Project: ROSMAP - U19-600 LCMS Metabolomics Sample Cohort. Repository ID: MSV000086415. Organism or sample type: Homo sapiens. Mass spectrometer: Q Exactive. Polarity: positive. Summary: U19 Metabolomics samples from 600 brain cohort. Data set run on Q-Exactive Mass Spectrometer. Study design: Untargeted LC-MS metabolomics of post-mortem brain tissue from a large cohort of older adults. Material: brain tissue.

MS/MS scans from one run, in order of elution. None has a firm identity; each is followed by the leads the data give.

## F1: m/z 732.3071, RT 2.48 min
vs [50-100%]: 249.112 [C14H17O4+]. s [15-50%]: 70.066, 250.116. m [4-15%]: 84.045, 84.081, 106.050, 112.150, 129.102, 181.050 [C9H9O4+], 640.341.
Result: C33H50NO17+; most likely C33H46O17 as [M+NH4]+. No structure assigned.

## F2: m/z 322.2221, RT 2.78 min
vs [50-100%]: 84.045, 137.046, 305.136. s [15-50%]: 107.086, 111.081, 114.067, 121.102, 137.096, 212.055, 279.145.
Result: Tentative composition C15H32NO6+. This ion alone may not settle the call.

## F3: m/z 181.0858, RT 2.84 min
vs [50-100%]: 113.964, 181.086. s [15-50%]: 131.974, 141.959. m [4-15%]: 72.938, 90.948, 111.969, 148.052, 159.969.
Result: Tentative composition C10H13O3+. Some main peaks are unassigned, so the spectrum may be mixed.

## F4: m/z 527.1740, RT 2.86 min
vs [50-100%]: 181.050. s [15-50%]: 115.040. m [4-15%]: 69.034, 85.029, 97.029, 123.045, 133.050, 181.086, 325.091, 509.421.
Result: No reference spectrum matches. No formula scored well. By mass alone: 133.050 C5H9O4+, 123.045 C7H7O2+, 115.040 C5H7O3+, 97.029 C5H5O2+.

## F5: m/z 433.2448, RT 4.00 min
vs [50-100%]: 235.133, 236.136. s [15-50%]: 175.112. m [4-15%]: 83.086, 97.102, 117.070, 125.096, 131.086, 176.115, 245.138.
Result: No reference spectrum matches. No formula scored well. By mass alone: 131.086 C10H11+, 125.096 C8H13O+, 117.070 C9H9+, 97.102 C7H13+, 83.086 C6H11+.
